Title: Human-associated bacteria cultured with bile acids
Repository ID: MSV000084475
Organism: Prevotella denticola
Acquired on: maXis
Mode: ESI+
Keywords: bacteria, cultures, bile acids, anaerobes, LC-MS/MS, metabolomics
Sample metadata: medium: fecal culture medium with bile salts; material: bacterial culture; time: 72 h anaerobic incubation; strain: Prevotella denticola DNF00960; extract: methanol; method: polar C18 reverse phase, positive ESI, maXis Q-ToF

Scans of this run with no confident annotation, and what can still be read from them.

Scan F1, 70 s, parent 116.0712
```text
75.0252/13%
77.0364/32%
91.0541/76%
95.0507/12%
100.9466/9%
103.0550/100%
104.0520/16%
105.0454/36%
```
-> Tentative composition C5H10NO2+. May be an in-source fragment. Much of the strong signal is not assigned to this ion.

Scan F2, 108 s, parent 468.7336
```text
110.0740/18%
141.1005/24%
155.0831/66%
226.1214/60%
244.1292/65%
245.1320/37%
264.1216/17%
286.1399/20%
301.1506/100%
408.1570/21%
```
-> No annotation.

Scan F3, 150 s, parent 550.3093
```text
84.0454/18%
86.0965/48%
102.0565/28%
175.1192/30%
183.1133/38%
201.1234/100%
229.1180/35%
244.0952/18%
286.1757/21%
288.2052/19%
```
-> By mass alone: 86.0965 C5H12N+. Possible markers: 86.0965 (leucine or isoleucine immonium).

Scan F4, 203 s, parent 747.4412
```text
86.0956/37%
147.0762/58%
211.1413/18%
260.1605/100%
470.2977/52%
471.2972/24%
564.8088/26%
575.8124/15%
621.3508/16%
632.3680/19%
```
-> By mass alone: 147.0762 C5H11N2O3+.

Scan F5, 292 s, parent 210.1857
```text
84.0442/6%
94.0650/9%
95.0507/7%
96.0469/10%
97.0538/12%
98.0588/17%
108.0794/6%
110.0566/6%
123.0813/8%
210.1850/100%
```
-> Tentative composition C13H24NO+.

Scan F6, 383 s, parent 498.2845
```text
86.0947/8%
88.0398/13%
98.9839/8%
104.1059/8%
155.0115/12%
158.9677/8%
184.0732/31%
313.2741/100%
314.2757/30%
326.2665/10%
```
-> By mass alone: 88.0398 C3H6NO2+.

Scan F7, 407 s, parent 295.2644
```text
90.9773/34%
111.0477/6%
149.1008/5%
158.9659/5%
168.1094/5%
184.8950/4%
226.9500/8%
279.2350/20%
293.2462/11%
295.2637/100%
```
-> Unknown.
